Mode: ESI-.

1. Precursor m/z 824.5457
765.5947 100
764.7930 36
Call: Best ion formula, uncertain: C45H79NO10P-. This scan alone may not settle the call. Some main peaks are unassigned, so the spectrum may be mixed. Retention 90.9 min. Energy setting: 35.

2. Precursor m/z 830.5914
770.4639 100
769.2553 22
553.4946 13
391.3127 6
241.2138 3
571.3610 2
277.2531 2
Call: Best ion formula, uncertain: C45H85NO10P-. Some main peaks are unassigned, so the spectrum may be mixed. Retention 91.0 min. Energy setting: 35.

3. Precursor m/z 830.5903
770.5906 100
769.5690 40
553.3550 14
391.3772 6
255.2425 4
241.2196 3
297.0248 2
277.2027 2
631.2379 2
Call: Best ion formula, uncertain: C45H85NO10P-. Retention 91.0 min. Energy setting: 35.

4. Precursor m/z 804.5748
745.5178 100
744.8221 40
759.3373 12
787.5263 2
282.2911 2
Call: Best ion formula, uncertain: C43H83NO10P-. Some main peaks are unassigned, so the spectrum may be mixed. Retention 91.0 min. Energy setting: 35.

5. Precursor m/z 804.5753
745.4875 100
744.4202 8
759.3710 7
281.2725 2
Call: Ion formula C43H83NO10P-; adduct and structure open. Retention 91.1 min. Energy setting: 35.

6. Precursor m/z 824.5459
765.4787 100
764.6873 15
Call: Best ion formula, uncertain: C45H79NO10P-. This scan alone may not settle the call. Retention 91.2 min. Energy setting: 35.

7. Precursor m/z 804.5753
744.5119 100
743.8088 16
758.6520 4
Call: Best ion formula, uncertain: C43H83NO10P-. Retention 91.3 min. Energy setting: 35.

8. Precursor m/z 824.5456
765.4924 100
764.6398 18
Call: Tentatively the lipid PE O-38:6;O (C43H76NO8P, [M+CH3COO]-). This scan alone may not settle the call. Retention 91.3 min. Energy setting: 35.

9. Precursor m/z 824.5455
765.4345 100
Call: Best ion formula, uncertain: C45H79NO10P-. This scan alone may not settle the call. Some main peaks are unassigned, so the spectrum may be mixed. Retention 91.5 min. Energy setting: 35.

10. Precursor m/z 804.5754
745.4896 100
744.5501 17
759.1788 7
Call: Best ion formula, uncertain: C43H83NO10P-. Retention 91.6 min. Energy setting: 35.

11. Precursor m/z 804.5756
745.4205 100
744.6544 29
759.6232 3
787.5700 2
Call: Ion formula C43H83NO10P-; adduct and structure open. Some main peaks are unassigned, so the spectrum may be mixed. Retention 91.7 min. Energy setting: 35.

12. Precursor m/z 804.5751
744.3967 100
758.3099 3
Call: Ion formula C43H83NO10P-; adduct and structure open. Some main peaks are unassigned, so the spectrum may be mixed. Retention 91.8 min. Energy setting: 35.

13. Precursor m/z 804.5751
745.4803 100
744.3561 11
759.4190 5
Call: Best ion formula, uncertain: C43H83NO10P-. Some main peaks are unassigned, so the spectrum may be mixed. Retention 91.8 min. Energy setting: 35.

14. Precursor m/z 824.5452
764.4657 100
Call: Best ion formula, uncertain: C45H79NO10P-. Retention 91.8 min. Energy setting: 35.

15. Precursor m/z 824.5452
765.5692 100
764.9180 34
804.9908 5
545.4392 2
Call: Best ion formula, uncertain: C45H79NO10P-. Retention 91.9 min. Energy setting: 35.

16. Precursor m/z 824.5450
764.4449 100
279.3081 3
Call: Best ion formula, uncertain: C45H79NO10P-. This scan alone may not settle the call. Some main peaks are unassigned, so the spectrum may be mixed. Retention 91.9 min. Energy setting: 35.

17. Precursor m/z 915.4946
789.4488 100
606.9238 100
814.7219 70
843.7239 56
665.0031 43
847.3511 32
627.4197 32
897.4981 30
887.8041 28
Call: Best ion formula, uncertain: C46H75O18-. Some main peaks are unassigned, so the spectrum may be mixed. Retention 92.2 min. Energy setting: 35.

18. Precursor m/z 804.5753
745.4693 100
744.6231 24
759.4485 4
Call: Ion formula C43H83NO10P-; adduct and structure open. Some main peaks are unassigned, so the spectrum may be mixed. Retention 92.2 min. Energy setting: 35.

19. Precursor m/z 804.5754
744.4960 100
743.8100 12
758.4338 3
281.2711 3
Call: Probably PC 34:1, C42H82NO8P, as [M+HCOO]-. Retention 92.3 min. Energy setting: 35.

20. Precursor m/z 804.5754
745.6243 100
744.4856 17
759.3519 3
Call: Best ion formula, uncertain: C43H83NO10P-. Some main peaks are unassigned, so the spectrum may be mixed. Retention 92.3 min. Energy setting: 35.

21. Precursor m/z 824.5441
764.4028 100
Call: Best ion formula, uncertain: C45H79NO10P-. Some main peaks are unassigned, so the spectrum may be mixed. Retention 92.3 min. Energy setting: 35.

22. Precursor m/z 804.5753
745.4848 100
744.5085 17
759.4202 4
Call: Best ion formula, uncertain: C43H83NO10P-. Retention 92.4 min. Energy setting: 35.

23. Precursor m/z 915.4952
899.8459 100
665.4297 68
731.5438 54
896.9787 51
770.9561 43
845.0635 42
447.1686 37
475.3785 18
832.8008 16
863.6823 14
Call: Best ion formula, uncertain: C46H75O18-. Some main peaks are unassigned, so the spectrum may be mixed. Retention 92.4 min. Energy setting: 35.

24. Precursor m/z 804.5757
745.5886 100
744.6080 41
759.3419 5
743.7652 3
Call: Best ion formula, uncertain: C43H83NO10P-. Retention 92.8 min. Energy setting: 35.

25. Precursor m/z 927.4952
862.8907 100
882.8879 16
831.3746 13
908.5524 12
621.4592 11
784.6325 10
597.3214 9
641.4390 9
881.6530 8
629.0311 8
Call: Best ion formula, uncertain: C47H75O18-. This scan alone may not settle the call. Some main peaks are unassigned, so the spectrum may be mixed. Retention 92.8 min. Energy setting: 35.

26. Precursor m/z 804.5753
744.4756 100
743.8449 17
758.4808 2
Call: Best ion formula, uncertain: C43H83NO10P-. Some main peaks are unassigned, so the spectrum may be mixed. Retention 92.8 min. Energy setting: 35.

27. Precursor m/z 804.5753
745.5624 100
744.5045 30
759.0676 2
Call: Best ion formula, uncertain: C43H83NO10P-. Class: Glycerophospholipids. Retention 92.8 min. Energy setting: 35.

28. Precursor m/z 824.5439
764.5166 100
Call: Best ion formula, uncertain: C45H79NO10P-. Retention 92.8 min. Energy setting: 35.

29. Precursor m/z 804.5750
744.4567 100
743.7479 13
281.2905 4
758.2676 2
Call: Best ion formula, uncertain: C43H83NO10P-. Some main peaks are unassigned, so the spectrum may be mixed. Retention 92.9 min. Energy setting: 35.

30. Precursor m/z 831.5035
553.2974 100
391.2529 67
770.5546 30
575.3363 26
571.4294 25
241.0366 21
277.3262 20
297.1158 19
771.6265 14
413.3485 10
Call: Best ion formula, uncertain: C43H76O13P-. This scan alone may not settle the call. Retention 93.0 min. Energy setting: 35.

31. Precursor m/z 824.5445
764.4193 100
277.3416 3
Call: Best ion formula, uncertain: C45H79NO10P-. This scan alone may not settle the call. Some main peaks are unassigned, so the spectrum may be mixed. Retention 93.0 min. Energy setting: 35.

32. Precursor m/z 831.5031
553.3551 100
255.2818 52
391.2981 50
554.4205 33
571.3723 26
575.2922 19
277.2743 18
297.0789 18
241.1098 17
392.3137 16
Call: Best ion formula, uncertain: C43H76O13P-. This scan alone may not settle the call. Retention 93.0 min. Energy setting: 35.

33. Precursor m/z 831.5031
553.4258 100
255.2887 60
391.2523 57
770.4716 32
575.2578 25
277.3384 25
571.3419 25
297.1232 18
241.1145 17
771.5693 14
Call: Best ion formula, uncertain: C43H76O13P-. This scan alone may not settle the call. Retention 93.1 min. Energy setting: 35.

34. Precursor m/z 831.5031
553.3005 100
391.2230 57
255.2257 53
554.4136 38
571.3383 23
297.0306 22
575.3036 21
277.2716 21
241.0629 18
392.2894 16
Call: Tentatively the lipid PI 34:3 (C43H77O13P, [M-H]-). This scan alone may not settle the call. Retention 93.1 min. Energy setting: 35.

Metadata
Listed for the study as a whole: Petroselinum crispum, blank sample
Acquired on: LTQ-FT (Thermo Fisher Scientific)
Sample: organism: Petroselinum crispum; tissue: shoot; treatment: greenhouse grown, 34S labeled; cultivar: Paramount
Dataset: LC-MS analysis of parsley
